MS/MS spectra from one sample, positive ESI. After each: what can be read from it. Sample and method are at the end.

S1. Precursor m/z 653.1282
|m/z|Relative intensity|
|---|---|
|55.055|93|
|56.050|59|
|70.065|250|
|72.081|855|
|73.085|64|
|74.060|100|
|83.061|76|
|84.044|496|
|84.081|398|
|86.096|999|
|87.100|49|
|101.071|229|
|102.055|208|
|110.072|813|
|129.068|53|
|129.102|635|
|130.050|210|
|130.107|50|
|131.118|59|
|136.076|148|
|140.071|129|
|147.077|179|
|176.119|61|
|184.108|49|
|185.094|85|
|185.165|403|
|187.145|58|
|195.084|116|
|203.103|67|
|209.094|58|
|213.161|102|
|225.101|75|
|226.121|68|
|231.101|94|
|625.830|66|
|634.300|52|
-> Low-mass fragments fit 147.077 C5H11N2O3+, 136.076 C8H10NO+, 131.118 C6H15N2O+, 130.050 C5H8NO3+, 129.102 C6H13N2O+, 110.072 C5H8N3+, 102.055 C4H8NO2+, 101.071 C4H9N2O+, 86.096 C5H12N+, 84.081 C5H10N+, 84.044 C4H6NO+, 74.060 C3H8NO+, 72.081 C4H10N+, 70.065 C4H8N+, 56.050 C3H6N+. Possible markers: 110.072 (histidine immonium), 86.096 (leucine or isoleucine immonium), 84.081 (lysine or pipecolate immonium). Formula: undetermined. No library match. The spectrum may be mixed. Retention time: 5.6 min. CE 32.

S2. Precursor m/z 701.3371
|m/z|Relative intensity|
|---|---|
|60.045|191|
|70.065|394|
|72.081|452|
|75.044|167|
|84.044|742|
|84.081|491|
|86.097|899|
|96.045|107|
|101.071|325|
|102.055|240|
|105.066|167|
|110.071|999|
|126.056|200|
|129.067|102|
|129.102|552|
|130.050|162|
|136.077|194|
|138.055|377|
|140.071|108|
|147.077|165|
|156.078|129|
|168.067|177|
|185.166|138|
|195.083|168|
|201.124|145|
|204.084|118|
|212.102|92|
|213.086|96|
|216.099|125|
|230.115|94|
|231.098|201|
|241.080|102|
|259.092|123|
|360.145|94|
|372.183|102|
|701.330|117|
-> Low-mass fragments fit 147.077 C5H11N2O3+, 140.071 C7H10NO2+, 138.055 C7H8NO2+, 130.050 C5H8NO3+, 129.102 C6H13N2O+, 110.071 C5H8N3+, 105.066 C3H9N2O2+, 102.055 C4H8NO2+, 101.071 C4H9N2O+, 96.045 C5H6NO+, 86.097 C5H12N+, 84.081 C5H10N+, 84.044 C4H6NO+, 75.044 C3H7O2+, 72.081 C4H10N+, 70.065 C4H8N+, 60.045 C2H6NO+. Possible markers: 110.071 (histidine immonium), 86.097 (leucine or isoleucine immonium), 84.081 (lysine or pipecolate immonium). Tentative formulas, best first: C37H43F2N8O4+ 0.38; C34H44F3N8O5+ 0.19. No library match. Retention time: 5.6 min. CE 32.

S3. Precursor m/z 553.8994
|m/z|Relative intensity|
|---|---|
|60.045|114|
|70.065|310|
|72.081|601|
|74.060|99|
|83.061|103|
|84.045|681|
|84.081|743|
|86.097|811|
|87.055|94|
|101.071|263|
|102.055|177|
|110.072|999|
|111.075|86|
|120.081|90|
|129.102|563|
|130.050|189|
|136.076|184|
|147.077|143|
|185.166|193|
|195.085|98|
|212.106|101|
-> Low-mass fragments fit 147.077 C5H11N2O3+, 130.050 C5H8NO3+, 120.081 C8H10N+, 110.072 C5H8N3+, 102.055 C4H8NO2+, 101.071 C4H9N2O+, 87.055 C3H7N2O+, 86.097 C5H12N+, 84.081 C5H10N+, 84.045 C4H6NO+, 83.061 C4H7N2+, 74.060 C3H8NO+, 72.081 C4H10N+, 70.065 C4H8N+, 60.045 C2H6NO+. Possible markers: 110.072 (histidine immonium), 86.097 (leucine or isoleucine immonium), 84.081 (lysine or pipecolate immonium). Formula: undetermined. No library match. The spectrum may be mixed. Retention time: 5.7 min. CE 32.

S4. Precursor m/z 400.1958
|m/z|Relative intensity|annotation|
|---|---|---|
|70.066|268|C4H8N+|
|72.081|292|C4H10N+|
|84.045|119|C4H6NO+|
|86.096|161|C5H12N+|
|100.940|100||
|110.072|999|C5H8N3+|
|120.082|163|C8H10N+|
|129.103|107|C6H13N2O+|
|187.108|217|C8H15N2O3+|
|211.993|91||
|257.140|402|C14H17N4O+|
|285.135|564|C15H17N4O2+|
|286.150|144|C11H20N5O4+|
|287.155|246||
|302.789|165||
-> [M+H]+ of C20H25N5O4; a weak lead is NC(Cc1cnc[nH]1)C(=O)NC(Cc1ccccc1)C(=O)N1CCCC1C(=O)O or something close to it. Retention time: 5.7 min. CE 32.
Candidates for C20H25N5O4 [M+H]+, with the chance of each: NC(Cc1cnc[nH]1)C(=O)NC(Cc1ccccc1)C(=O)N1CCCC1C(=O)O, p=0.67; not listed, p=0.33

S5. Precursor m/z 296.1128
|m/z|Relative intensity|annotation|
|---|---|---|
|70.065|43|C4H8N+|
|72.081|180|C4H10N+|
|84.044|51|C4H6NO+|
|84.082|38||
|88.075|53|C4H10NO+|
|98.096|155|C6H12N+|
|113.059|55|C6H9O2+|
|116.071|348|C5H10NO2+|
|116.106|48||
|119.074|57||
|120.081|236|C8H10N+|
|121.083|64||
|158.118|290||
|162.092|62|C10H12NO+|
|166.086|93|C9H12NO2+|
|167.088|72||
|222.112|92|C12H16NO3+ (loss of C2H2O3)|
|238.173|57||
|250.107|999|C13H16NO4+ (loss of CH2O2)|
|283.029|64||
-> Tentative composition C14H18NO6+. The spectrum may be mixed. Retention time: 5.7 min. CE 32.
Candidates for C14H17NO6 [M+H]+, with the chance of each: O=C(O)CCC(C(=O)O)N1C(=O)C2C3CCC(C3)C2C1=O, p=0.08; 2-[[(1R)-1-carboxy-2-phenylethyl]amino]pentanedioic acid, O=C(O)CCC(NC(Cc1ccccc1)C(=O)O)C(=O)O, p=0.05; not listed, p=0.87

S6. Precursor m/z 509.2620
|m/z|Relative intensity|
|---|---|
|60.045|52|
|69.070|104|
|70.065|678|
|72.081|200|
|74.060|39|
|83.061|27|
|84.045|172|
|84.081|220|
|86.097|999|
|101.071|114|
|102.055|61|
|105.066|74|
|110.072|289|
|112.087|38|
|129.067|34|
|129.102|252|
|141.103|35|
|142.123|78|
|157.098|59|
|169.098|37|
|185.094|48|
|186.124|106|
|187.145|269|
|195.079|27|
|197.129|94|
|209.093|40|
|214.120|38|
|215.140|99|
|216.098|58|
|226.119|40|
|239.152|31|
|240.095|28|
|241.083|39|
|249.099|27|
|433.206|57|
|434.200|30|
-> Low-mass fragments fit 157.098 C7H13N2O2+, 142.123 C8H16NO+, 129.102 C6H13N2O+, 110.072 C5H8N3+, 105.066 C3H9N2O2+, 102.055 C4H8NO2+, 101.071 C4H9N2O+, 86.097 C5H12N+, 84.081 C5H10N+, 84.045 C4H6NO+, 72.081 C4H10N+, 70.065 C4H8N+, 69.070 C5H9+, 60.045 C2H6NO+. Possible markers: 110.072 (histidine immonium), 86.097 (leucine or isoleucine immonium), 84.081 (lysine or pipecolate immonium). Formula: undetermined. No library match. Retention time: 5.7 min. CE 32.

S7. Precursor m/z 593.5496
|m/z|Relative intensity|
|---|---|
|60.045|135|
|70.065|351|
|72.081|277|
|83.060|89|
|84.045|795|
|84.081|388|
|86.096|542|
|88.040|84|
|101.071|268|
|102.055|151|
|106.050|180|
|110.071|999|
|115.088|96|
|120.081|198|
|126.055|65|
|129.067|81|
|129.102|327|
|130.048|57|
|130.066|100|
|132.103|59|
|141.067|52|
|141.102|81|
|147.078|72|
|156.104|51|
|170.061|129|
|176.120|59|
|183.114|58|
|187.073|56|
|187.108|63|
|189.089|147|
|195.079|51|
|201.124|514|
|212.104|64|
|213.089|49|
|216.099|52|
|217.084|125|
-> Low-mass fragments fit 141.102 C7H13N2O+, 129.102 C6H13N2O+, 126.055 C6H8NO2+, 120.081 C8H10N+, 110.071 C5H8N3+, 106.050 C3H8NO3+, 102.055 C4H8NO2+, 101.071 C4H9N2O+, 88.040 C3H6NO2+, 86.096 C5H12N+, 84.081 C5H10N+, 84.045 C4H6NO+, 83.060 C4H7N2+, 72.081 C4H10N+, 70.065 C4H8N+, 60.045 C2H6NO+. Possible markers: 120.081 (phenylalanine immonium), 110.071 (histidine immonium), 86.096 (leucine or isoleucine immonium). Formula: undetermined. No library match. The spectrum may be mixed. Retention time: 5.8 min. CE 32.

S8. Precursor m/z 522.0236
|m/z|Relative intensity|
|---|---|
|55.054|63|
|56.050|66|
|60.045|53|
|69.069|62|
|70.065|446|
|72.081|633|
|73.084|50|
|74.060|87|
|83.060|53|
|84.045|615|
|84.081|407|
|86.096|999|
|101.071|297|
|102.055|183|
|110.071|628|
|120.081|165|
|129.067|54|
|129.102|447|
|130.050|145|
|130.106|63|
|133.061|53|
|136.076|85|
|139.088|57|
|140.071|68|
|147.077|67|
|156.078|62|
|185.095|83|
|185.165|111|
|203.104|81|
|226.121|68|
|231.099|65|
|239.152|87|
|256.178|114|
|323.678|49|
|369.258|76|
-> Low-mass fragments fit 147.077 C5H11N2O3+, 140.071 C7H10NO2+, 136.076 C8H10NO+, 130.050 C5H8NO3+, 129.102 C6H13N2O+, 120.081 C8H10N+, 110.071 C5H8N3+, 102.055 C4H8NO2+, 101.071 C4H9N2O+, 86.096 C5H12N+, 84.081 C5H10N+, 84.045 C4H6NO+, 74.060 C3H8NO+, 72.081 C4H10N+, 70.065 C4H8N+, 69.069 C5H9+, 60.045 C2H6NO+, 56.050 C3H6N+, 55.054 C4H7+. Possible markers: 120.081 (phenylalanine immonium), 110.071 (histidine immonium), 86.096 (leucine or isoleucine immonium). Tentative formulas, best first: C12H17N3O18P+ 0.13. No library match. The spectrum may be mixed. Retention time: 5.8 min. CE 32.

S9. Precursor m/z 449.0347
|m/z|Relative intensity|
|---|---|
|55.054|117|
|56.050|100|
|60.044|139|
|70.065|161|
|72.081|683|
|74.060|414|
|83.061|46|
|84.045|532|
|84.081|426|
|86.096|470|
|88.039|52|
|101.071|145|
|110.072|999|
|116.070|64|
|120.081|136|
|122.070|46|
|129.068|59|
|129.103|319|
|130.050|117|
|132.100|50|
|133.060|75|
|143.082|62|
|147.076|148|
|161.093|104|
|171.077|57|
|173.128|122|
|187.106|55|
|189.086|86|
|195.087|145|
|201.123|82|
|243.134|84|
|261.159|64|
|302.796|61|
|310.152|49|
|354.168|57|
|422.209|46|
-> Low-mass fragments fit 173.128 C8H17N2O2+, 161.093 C6H13N2O3+, 147.076 C5H11N2O3+, 130.050 C5H8NO3+, 129.103 C6H13N2O+, 120.081 C8H10N+, 110.072 C5H8N3+, 101.071 C4H9N2O+, 88.039 C3H6NO2+, 86.096 C5H12N+, 84.081 C5H10N+, 84.045 C4H6NO+, 74.060 C3H8NO+, 72.081 C4H10N+, 70.065 C4H8N+, 60.044 C2H6NO+, 56.050 C3H6N+, 55.054 C4H7+. Possible markers: 110.072 (histidine immonium), 86.096 (leucine or isoleucine immonium), 84.081 (lysine or pipecolate immonium). Formula: undetermined. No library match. The spectrum may be mixed. Retention time: 5.8 min. CE 32.

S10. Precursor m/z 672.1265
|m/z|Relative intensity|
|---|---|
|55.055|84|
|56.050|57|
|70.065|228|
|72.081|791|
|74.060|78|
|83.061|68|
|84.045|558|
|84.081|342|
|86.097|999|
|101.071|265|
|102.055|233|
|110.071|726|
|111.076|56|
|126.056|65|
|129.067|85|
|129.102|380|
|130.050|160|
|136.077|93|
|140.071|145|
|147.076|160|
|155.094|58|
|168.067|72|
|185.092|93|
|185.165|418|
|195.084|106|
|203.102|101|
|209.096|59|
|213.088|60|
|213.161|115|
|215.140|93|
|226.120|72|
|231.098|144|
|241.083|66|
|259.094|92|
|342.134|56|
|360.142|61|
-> Low-mass fragments fit 140.071 C7H10NO2+, 130.050 C5H8NO3+, 129.102 C6H13N2O+, 110.071 C5H8N3+, 102.055 C4H8NO2+, 101.071 C4H9N2O+, 86.097 C5H12N+, 84.081 C5H10N+, 84.045 C4H6NO+, 83.061 C4H7N2+, 74.060 C3H8NO+, 72.081 C4H10N+, 70.065 C4H8N+, 56.050 C3H6N+, 55.055 C4H7+. Possible markers: 110.071 (histidine immonium), 86.097 (leucine or isoleucine immonium), 84.081 (lysine or pipecolate immonium). Formula: undetermined. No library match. The spectrum may be mixed. Retention time: 5.8 min. CE 32.

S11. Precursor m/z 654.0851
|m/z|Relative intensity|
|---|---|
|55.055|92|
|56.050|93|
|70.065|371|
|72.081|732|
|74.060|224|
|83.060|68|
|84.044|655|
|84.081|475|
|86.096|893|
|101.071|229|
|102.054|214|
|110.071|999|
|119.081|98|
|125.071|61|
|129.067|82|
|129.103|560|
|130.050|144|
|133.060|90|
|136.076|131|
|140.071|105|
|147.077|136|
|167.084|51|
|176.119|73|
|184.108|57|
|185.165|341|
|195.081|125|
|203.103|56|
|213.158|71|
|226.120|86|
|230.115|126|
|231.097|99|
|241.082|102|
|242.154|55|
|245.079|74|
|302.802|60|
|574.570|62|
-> Low-mass fragments fit 147.077 C5H11N2O3+, 140.071 C7H10NO2+, 136.076 C8H10NO+, 130.050 C5H8NO3+, 129.103 C6H13N2O+, 125.071 C6H9N2O+, 119.081 C4H11N2O2+, 110.071 C5H8N3+, 101.071 C4H9N2O+, 86.096 C5H12N+, 84.081 C5H10N+, 84.044 C4H6NO+, 83.060 C4H7N2+, 74.060 C3H8NO+, 72.081 C4H10N+, 70.065 C4H8N+, 56.050 C3H6N+, 55.055 C4H7+. Possible markers: 110.071 (histidine immonium), 86.096 (leucine or isoleucine immonium), 84.081 (lysine or pipecolate immonium). Formula: undetermined. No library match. The spectrum may be mixed. Retention time: 5.8 min. CE 32.

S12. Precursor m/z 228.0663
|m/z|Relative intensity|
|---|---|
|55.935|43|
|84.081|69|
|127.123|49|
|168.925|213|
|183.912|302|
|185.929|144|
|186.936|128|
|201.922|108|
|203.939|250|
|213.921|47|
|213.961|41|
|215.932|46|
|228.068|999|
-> Formula: undetermined. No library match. Retention time: 5.8 min. CE 32.

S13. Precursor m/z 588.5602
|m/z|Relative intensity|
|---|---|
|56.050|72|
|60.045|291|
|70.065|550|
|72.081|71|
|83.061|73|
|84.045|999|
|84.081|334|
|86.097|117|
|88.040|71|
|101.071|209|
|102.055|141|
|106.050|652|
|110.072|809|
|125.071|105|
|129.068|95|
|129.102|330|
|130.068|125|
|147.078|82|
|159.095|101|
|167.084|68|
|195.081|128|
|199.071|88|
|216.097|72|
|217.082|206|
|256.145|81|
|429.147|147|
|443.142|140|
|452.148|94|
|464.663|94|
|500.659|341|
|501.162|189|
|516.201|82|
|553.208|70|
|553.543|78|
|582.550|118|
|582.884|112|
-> Low-mass fragments fit 129.102 C6H13N2O+, 125.071 C6H9N2O+, 110.072 C5H8N3+, 106.050 C3H8NO3+, 102.055 C4H8NO2+, 101.071 C4H9N2O+, 88.040 C3H6NO2+, 86.097 C5H12N+, 84.081 C5H10N+, 84.045 C4H6NO+, 83.061 C4H7N2+, 72.081 C4H10N+, 70.065 C4H8N+, 60.045 C2H6NO+, 56.050 C3H6N+. Possible markers: 110.072 (histidine immonium), 84.081 (lysine or pipecolate immonium), 84.045 (glutamate or glutamine fragment). Formula: undetermined. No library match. The spectrum may be mixed. Retention time: 5.8 min. CE 32.

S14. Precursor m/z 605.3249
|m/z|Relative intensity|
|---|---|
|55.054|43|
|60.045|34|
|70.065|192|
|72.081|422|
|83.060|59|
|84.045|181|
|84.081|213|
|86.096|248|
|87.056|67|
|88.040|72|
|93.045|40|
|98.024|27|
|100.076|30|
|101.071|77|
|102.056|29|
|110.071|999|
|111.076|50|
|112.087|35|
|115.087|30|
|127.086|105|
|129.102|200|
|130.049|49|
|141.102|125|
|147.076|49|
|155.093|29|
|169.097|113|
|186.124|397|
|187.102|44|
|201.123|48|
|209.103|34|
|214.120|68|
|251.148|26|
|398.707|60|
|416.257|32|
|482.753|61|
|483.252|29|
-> Low-mass fragments fit 169.097 C8H13N2O2+, 141.102 C7H13N2O+, 129.102 C6H13N2O+, 110.071 C5H8N3+, 101.071 C4H9N2O+, 88.040 C3H6NO2+, 87.056 C3H7N2O+, 86.096 C5H12N+, 84.081 C5H10N+, 84.045 C4H6NO+, 83.060 C4H7N2+, 72.081 C4H10N+, 70.065 C4H8N+. Possible markers: 110.071 (histidine immonium), 86.096 (leucine or isoleucine immonium), 84.081 (lysine or pipecolate immonium). Formula: undetermined. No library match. The spectrum may be mixed. Retention time: 5.8 min. CE 32.

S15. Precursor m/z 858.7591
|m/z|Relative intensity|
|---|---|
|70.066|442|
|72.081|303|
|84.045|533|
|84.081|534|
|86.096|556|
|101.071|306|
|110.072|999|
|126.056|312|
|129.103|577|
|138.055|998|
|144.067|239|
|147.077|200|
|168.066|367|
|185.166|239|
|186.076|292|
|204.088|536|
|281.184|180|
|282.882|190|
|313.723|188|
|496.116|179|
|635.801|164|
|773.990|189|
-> Low-mass fragments fit 168.066 C8H10NO3+, 147.077 C5H11N2O3+, 138.055 C7H8NO2+, 129.103 C6H13N2O+, 110.072 C5H8N3+, 101.071 C4H9N2O+, 86.096 C5H12N+, 84.081 C5H10N+, 84.045 C4H6NO+, 72.081 C4H10N+. Possible markers: 110.072 (histidine immonium), 86.096 (leucine or isoleucine immonium), 84.081 (lysine or pipecolate immonium). Formula: undetermined. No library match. The spectrum may be mixed. Retention time: 5.8 min. CE 32.

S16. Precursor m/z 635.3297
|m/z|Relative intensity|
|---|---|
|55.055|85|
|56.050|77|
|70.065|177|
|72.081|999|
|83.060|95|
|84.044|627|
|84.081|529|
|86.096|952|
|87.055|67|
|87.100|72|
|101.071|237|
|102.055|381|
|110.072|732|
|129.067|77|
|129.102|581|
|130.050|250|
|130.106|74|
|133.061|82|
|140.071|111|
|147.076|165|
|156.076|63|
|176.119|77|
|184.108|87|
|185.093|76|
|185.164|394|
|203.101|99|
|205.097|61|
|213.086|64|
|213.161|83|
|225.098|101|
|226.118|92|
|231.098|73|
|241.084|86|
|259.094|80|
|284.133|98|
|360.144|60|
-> Low-mass fragments fit 147.076 C5H11N2O3+, 140.071 C7H10NO2+, 130.050 C5H8NO3+, 129.102 C6H13N2O+, 110.072 C5H8N3+, 102.055 C4H8NO2+, 101.071 C4H9N2O+, 87.055 C3H7N2O+, 86.096 C5H12N+, 84.081 C5H10N+, 84.044 C4H6NO+, 83.060 C4H7N2+, 72.081 C4H10N+, 70.065 C4H8N+, 56.050 C3H6N+, 55.055 C4H7+. Possible markers: 110.072 (histidine immonium), 86.096 (leucine or isoleucine immonium), 84.081 (lysine or pipecolate immonium). Formula: undetermined. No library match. The spectrum may be mixed. Retention time: 5.8 min. CE 32.

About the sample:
Organism: Homo sapiens
Acquired on: Thermo Q Exactive HF-X Orbitrap
Material: seminal plasma
Birth outcome: Live birth
Clinical group: low semen quality
Sample metadata: seminal quality: LSQ; chromatography: Reversed phase; Acquity UPLC HSS T3 C18 (100 x 2.1mm, 1.8um)
Dataset: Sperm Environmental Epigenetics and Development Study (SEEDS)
